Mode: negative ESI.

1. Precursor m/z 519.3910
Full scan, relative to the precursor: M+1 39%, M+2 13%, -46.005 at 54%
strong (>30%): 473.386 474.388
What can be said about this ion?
Tentative composition C28H55O8-. Retention time: 581 s.
Peak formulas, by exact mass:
473.386: C27H53O6-

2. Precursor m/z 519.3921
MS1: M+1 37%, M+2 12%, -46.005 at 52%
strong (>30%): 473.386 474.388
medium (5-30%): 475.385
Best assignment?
Ion formula C28H55O8-; adduct and structure open. This scan alone may not settle the call. Retention time: 584 s.
Peak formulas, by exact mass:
473.386: C27H53O6-

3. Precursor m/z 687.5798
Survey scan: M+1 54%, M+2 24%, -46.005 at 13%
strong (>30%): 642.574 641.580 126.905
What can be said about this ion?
Tentative composition C40H79O8-. This scan alone may not settle the call. Some main peaks are unassigned, so the spectrum may be mixed. Retention time: 585 s.

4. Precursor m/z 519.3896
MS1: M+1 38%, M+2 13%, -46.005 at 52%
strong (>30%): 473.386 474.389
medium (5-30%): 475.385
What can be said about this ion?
Ion formula C28H55O8-; adduct and structure open. This scan alone may not settle the call. Retention time: 587 s.
Peak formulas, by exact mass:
473.386: C27H53O6-

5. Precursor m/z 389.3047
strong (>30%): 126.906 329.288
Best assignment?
Tentative composition C25H41O3-. This scan alone may not settle the call. Some main peaks are unassigned, so the spectrum may be mixed. Retention time: 587 s.

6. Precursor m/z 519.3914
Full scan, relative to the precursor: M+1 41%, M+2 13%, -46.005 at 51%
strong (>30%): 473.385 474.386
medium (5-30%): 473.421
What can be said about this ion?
Ion formula C28H55O8-; adduct and structure open. This scan alone may not settle the call. Retention time: 588 s.
Peak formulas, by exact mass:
473.385: C27H53O6-

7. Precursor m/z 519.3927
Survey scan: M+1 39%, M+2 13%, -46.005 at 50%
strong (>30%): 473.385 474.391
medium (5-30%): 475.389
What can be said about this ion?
Tentative composition C28H55O8-. Retention time: 591 s.
Peak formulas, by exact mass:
473.385: C27H53O6-

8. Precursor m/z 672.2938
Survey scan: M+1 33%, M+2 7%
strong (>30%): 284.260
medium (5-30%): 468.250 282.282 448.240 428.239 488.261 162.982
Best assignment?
Ranked ion formulas (unconfirmed): C38H46N3O4S2- 0.27. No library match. Retention time: 593 s.

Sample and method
Species: Asparagopsis taxiformis
Acquired on: Bruker timsTOF
Study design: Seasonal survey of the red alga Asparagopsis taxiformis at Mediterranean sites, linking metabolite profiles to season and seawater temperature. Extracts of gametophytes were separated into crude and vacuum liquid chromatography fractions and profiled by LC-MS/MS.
Sampling year: 2023
Material: gametophyte thalli
Time: Winter
Sample metadata: site: Bat galim
Dataset: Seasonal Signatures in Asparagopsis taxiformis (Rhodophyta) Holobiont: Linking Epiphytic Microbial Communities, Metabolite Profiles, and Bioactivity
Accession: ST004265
